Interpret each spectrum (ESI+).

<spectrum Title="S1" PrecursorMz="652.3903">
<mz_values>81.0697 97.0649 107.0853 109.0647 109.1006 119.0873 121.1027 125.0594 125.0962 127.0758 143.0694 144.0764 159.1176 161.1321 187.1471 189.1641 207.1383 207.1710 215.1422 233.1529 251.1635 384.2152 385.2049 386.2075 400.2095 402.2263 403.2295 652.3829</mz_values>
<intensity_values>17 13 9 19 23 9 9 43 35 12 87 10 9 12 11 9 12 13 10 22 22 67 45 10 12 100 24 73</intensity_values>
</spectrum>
Small ions: 161.1321 C12H17+, 159.1176 C12H15+, 127.0758 C7H11O2+, 125.0962 C8H13O+, 109.1006 C8H13+, 107.0853 C8H11+, 81.0697 C6H9+. Formula candidates: C38H54NO8+, score 0.26. Retention time: 4.3 min.

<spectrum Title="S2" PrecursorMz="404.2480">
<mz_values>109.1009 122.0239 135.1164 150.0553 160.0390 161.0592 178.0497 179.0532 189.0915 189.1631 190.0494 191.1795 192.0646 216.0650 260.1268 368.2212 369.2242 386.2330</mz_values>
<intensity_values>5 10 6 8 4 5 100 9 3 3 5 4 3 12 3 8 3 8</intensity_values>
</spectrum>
Tentatively Chartarutine A, CC(=CCc1c(O)cc2c(c1O)CNC2=O)CCC=C(C)CCC(O)C(C)(C)O or a related isomer (C23H33NO5, [M+H]+). Retention time: 4.6 min.
Structure candidates for C23H33NO5 [M+H]+, most likely first: Chartarutine A, CC(=CCc1c(O)cc2c(c1O)CNC2=O)CCC=C(C)CCC(O)C(C)(C)O 0.15; CC(=CCCC1(C)Oc2c(c(O)cc3c2CNC3=O)CC1O)CCCC(C)(C)O 0.07; something else 0.78
Assigned peaks: 109.1009: C8H13+; 122.0239: C6H4NO2+; 135.1164: C10H15+; 150.0553: C8H8NO2+; 160.0390: C9H6NO2+; 161.0592: C10H9O2+; 178.0497: C9H8NO3+; 190.0494: C10H8NO3+; 216.0650: C12H10NO3+ loss of C11H24O2; 368.2212: C23H30NO3+ loss of 2 H2O; 386.2330: C23H32NO4+ loss of H2O

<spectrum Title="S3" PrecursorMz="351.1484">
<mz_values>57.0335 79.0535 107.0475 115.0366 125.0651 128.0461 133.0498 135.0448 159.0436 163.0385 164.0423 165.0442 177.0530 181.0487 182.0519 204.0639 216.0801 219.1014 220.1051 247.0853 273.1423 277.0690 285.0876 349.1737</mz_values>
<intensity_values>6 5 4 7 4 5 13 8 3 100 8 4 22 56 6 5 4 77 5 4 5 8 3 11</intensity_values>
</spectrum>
Best ion formula, uncertain: C18H23O7+. Retention time: 4.7 min.
Assigned peaks: 57.0335: C3H5O+; 79.0535: C6H7+; 133.0498: C5H9O4+; 135.0448: C8H7O2+; 163.0385: C9H7O3+ loss of C9H16O4; 181.0487: C9H9O4+ loss of C9H14O3; 219.1014: C13H15O3+ loss of C5H8O4; 277.0690: C14H13O6+ loss of C4H10O

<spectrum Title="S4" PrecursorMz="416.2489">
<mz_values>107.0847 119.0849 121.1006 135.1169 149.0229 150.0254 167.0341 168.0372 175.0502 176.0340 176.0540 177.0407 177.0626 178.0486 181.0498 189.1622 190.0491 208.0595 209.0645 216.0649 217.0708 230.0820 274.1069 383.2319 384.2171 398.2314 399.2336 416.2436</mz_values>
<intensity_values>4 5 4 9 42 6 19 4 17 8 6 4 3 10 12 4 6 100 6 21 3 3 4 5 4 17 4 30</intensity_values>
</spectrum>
Small ions: 135.1169 C10H15+, 119.0849 C9H11+. Retention time: 4.7 min.

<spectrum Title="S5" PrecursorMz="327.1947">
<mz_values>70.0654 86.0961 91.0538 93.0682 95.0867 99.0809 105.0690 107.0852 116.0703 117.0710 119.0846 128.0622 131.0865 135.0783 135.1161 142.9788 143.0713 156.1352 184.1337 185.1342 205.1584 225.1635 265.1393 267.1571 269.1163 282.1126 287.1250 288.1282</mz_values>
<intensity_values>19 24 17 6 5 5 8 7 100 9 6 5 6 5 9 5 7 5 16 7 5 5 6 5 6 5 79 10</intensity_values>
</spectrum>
Small ions: 135.1161 C10H15+, 116.0703 C5H10NO2+, 107.0852 C8H11+, 105.0690 C8H9+, 91.0538 C7H7+, 86.0961 C5H12N+, 70.0654 C4H8N+. Retention time: 4.7 min.

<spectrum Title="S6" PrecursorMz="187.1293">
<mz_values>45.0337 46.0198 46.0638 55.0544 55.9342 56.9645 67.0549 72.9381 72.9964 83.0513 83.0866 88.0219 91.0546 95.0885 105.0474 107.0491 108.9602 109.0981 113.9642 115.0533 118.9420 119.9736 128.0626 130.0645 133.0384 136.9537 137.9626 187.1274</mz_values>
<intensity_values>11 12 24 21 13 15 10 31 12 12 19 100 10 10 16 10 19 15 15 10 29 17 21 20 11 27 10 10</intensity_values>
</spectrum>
Best ion formula, uncertain: C9H19N2S+. This spectrum alone may not be enough to confirm it. Much of the strong signal is not assigned to this ion. Retention time: 4.8 min.

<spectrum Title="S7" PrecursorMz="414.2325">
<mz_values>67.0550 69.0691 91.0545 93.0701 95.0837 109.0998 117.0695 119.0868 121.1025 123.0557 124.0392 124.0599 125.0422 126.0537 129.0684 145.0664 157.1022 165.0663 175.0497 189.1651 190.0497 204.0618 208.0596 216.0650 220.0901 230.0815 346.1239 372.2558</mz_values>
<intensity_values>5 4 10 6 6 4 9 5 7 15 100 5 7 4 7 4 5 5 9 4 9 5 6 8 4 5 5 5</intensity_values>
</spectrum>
Best ion formula, uncertain: C24H32NO5+. A better scan would help confirm this. Retention time: 5.0 min.
Assigned peaks: 67.0550: C5H7+; 91.0545: C7H7+; 93.0701: C7H9+; 117.0695: C9H9+; 124.0392: C6H6NO2+; 126.0537: C6H8NO2+; 190.0497: C10H8NO3+; 208.0596: C10H10NO4+; 216.0650: C12H10NO3+ loss of C12H22O2; 230.0815: C13H12NO3+ loss of C11H20O2

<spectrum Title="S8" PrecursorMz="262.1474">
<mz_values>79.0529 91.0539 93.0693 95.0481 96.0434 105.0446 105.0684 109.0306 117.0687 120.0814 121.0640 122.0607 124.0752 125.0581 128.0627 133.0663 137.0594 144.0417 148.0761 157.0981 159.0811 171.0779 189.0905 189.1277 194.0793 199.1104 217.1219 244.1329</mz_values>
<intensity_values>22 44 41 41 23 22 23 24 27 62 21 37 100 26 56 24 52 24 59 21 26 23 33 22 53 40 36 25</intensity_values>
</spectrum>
Ion C15H20NO3+, likely [M+H]+ of C15H19NO3; structure open. Retention time: 5.1 min.
Assigned peaks: 79.0529: C6H7+ loss of C9H13NO3; 91.0539: C7H7+ loss of C8H13NO3; 93.0693: C7H9+ loss of C8H11NO3; 95.0481: C6H7O+ loss of C9H13NO2; 96.0434: C5H6NO+ loss of C10H14O2; 117.0687: C9H9+ loss of C6H11NO3; 120.0814: C8H10N+ loss of C7H10O3; 121.0640: C8H9O+ loss of C7H11NO2; 122.0607: C7H8NO+ loss of C8H12O2; 124.0752: C7H10NO+ loss of C8H10O2; 128.0627: C10H8+•; 137.0594: C8H9O2+ loss of C7H11NO; 148.0761: C9H10NO+ loss of C6H10O2; 159.0811: C11H11O+ loss of C4H9NO2; 189.0905: C12H13O2+ loss of C3H7NO; 189.1277: C13H17O+ loss of C2H3NO2; 199.1104: C14H15O+ loss of CH5NO2; 217.1219: C14H17O2+ loss of CH3NO; 244.1329: C15H18NO2+ loss of H2O

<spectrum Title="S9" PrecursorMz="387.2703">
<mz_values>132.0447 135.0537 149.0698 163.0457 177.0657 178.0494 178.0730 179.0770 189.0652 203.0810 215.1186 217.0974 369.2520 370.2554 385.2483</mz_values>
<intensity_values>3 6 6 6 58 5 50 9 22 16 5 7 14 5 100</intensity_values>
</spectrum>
Ion C23H35N2O3+, likely [M+H]+ of C23H34N2O3; structure open. Retention time: 5.2 min.
Assigned peaks: 149.0698: C8H9N2O+; 177.0657: C9H9N2O2+; 178.0494: C9H8NO3+; 178.0730: C9H10N2O2+•; 189.0652: C10H9N2O2+ loss of C13H26O; 203.0810: C11H11N2O2+ loss of C12H24O; 215.1186: C13H15N2O+ loss of C10H20O2; 217.0974: C12H13N2O2+ loss of C11H22O; 369.2520: C23H33N2O2+ loss of H2O

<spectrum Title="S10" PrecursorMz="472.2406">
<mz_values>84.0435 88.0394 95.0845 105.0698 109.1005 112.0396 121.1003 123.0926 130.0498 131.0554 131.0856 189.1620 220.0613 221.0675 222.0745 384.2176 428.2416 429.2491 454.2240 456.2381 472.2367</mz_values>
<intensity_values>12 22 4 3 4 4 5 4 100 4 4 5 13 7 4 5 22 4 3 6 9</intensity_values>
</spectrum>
Best ion formula, uncertain: C23H38NO7S+. Retention time: 5.2 min.
Assigned peaks: 84.0435: C4H6NO+; 88.0394: C3H6NO2+; 95.0845: C7H11+; 121.1003: C9H13+; 130.0498: C5H8NO3+; 189.1620: C14H21+; 220.0613: C11H10NO4+; 222.0745: C11H12NO4+; 472.2367: C23H38NO7S+ (precursor)

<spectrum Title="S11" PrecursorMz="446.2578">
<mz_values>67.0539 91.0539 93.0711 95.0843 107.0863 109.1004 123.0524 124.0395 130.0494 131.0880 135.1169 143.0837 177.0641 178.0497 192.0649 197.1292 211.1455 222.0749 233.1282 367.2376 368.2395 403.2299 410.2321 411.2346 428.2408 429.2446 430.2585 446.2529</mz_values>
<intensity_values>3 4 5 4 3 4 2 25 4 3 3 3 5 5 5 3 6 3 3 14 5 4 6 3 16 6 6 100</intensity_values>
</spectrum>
Best ion formula, uncertain: C25H36NO6+. Retention time: 5.2 min.
Assigned peaks: 67.0539: C5H7+; 91.0539: C7H7+; 95.0843: C7H11+; 107.0863: C8H11+; 109.1004: C8H13+; 124.0395: C6H6NO2+; 130.0494: C5H8NO3+; 135.1169: C10H15+; 178.0497: C9H8NO3+; 192.0649: C10H10NO3+; 222.0749: C11H12NO4+; 410.2321: C25H32NO4+ loss of 2 H2O; 428.2408: C25H34NO5+ loss of H2O; 446.2529: C25H36NO6+ (precursor)

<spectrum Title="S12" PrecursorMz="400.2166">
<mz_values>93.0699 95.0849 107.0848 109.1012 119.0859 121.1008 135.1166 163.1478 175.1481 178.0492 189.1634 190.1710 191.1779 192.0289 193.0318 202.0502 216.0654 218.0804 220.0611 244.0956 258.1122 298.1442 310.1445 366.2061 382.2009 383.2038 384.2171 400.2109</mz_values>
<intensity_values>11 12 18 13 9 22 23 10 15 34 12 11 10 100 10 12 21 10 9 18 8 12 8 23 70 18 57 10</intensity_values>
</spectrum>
Best ion formula, uncertain: C23H30NO5+. Retention time: 5.3 min.
Structure candidates for C23H29NO5 [M+H]+, most likely first: Chartarlactam A, CC1CCC2C(C)(C)C(O)CCC2(C)C12Cc1c(O)cc3c(c1O2)C(=O)NC3=O 0.20; Spirodihydrobenzofuranlactam V, CC1CCC2C(C)(C)C(O)CCC2(C)C12Cc1c(cc3c(c1O)C(=O)N=C3O)O2 0.06; something else 0.74
Assigned peaks: 93.0699: C7H9+; 95.0849: C7H11+; 107.0848: C8H11+; 109.1012: C8H13+; 119.0859: C9H11+; 121.1008: C9H13+; 135.1166: C10H15+; 163.1478: C12H19+; 175.1481: C13H19+; 178.0492: C9H8NO3+; 189.1634: C14H21+; 190.1710: C14H22+•; 191.1779: C14H23+; 192.0289: C9H6NO4+; 202.0502: C11H8NO3+ loss of C12H22O2; 216.0654: C12H10NO3+ loss of C11H20O2; 218.0804: C12H12NO3+ loss of C11H18O2; 220.0611: C11H10NO4+ loss of C12H20O; 244.0956: C14H14NO3+ loss of C9H16O2; 258.1122: C15H16NO3+ loss of C8H14O2; 298.1442: C18H20NO3+ loss of C5H10O2; 310.1445: C19H20NO3+ loss of C4H10O2; 382.2009: C23H28NO4+ loss of H2O; 400.2109: C23H30NO5+ (precursor)

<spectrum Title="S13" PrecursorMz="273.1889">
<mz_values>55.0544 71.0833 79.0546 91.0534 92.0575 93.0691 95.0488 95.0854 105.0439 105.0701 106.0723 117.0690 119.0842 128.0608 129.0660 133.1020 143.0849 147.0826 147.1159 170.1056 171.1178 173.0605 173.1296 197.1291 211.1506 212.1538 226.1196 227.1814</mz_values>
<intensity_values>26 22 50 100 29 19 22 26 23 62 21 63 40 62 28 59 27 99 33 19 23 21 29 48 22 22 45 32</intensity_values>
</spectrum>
Best ion formula, uncertain: C18H25O2+. Retention time: 5.4 min.
Assigned peaks: 55.0544: C4H7+; 79.0546: C6H7+ loss of C12H18O2; 91.0534: C7H7+ loss of C11H18O2; 93.0691: C7H9+ loss of C11H16O2; 95.0488: C6H7O+ loss of C12H18O; 95.0854: C7H11+ loss of C11H14O2; 105.0701: C8H9+ loss of C10H16O2; 117.0690: C9H9+ loss of C9H16O2; 119.0842: C9H11+ loss of C9H14O2; 128.0608: C10H8+•; 133.1020: C10H13+ loss of C8H12O2; 143.0849: C11H11+ loss of C7H14O2; 147.1159: C11H15+ loss of C7H10O2; 173.0605: C11H9O2+ loss of C7H16

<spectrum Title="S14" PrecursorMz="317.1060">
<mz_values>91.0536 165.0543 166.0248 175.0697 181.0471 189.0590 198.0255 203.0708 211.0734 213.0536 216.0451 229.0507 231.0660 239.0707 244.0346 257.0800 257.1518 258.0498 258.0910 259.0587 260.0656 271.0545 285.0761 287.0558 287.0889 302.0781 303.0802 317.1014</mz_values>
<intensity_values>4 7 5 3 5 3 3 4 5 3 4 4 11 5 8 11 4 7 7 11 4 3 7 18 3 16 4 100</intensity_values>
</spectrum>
Ion C17H17O6+, likely [M+H]+ of C17H16O6; structure open. Retention time: 5.4 min.
Structure candidates for C17H16O6 [M+H]+, most likely first: Dechlorodehydrogriseofulvin, COC1=CC(=O)C=C(C)C12Oc1cc(OC)cc(OC)c1C2=O 0.11; something else 0.89
Assigned peaks: 91.0536: C7H7+; 165.0543: C9H9O3+ loss of C8H8O3; 166.0248: C8H6O4+•; 203.0708: C12H11O3+ loss of C5H6O3; 213.0536: C13H9O3+ loss of C4H8O3; 231.0660: C13H11O4+ loss of C4H6O2; 239.0707: C15H11O3+ loss of C2H6O3; 244.0346: C13H8O5+•; 257.0800: C15H13O4+ loss of C2H4O2; 259.0587: C14H11O5+ loss of C3H6O; 260.0656: C14H12O5+•; 285.0761: C16H13O5+ loss of CH4O; 287.0558: C15H11O6+ loss of C2H6; 287.0889: C16H15O5+ loss of CH2O; 302.0781: C16H14O6+•; 317.1014: C17H17O6+ (precursor)

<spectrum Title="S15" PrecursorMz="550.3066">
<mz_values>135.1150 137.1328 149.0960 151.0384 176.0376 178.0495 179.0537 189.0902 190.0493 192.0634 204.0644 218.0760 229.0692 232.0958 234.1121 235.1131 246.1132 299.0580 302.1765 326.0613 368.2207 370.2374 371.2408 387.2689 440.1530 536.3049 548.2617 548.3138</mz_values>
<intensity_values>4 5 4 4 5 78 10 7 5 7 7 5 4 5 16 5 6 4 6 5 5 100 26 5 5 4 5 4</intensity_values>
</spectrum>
Best ion formula, uncertain: C29H44NO9+. Retention time: 5.4 min.
Assigned peaks: 137.1328: C10H17+; 151.0384: C8H7O3+; 178.0495: C9H8NO3+; 189.0902: C12H13O2+; 190.0493: C10H8NO3+; 204.0644: C11H10NO3+; 229.0692: C10H13O6+; 232.0958: C13H14NO3+; 234.1121: C13H16NO3+; 246.1132: C14H16NO3+; 302.1765: C18H24NO3+; 368.2207: C23H30NO3+ loss of C6H14O6; 370.2374: C23H32NO3+ loss of C6H12O6; 387.2689: C28H35O+ loss of CH9NO8

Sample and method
Source: Stachybotrys
Instrument: Xevo G2 Q-Tof
Data set: Stachybotrys at
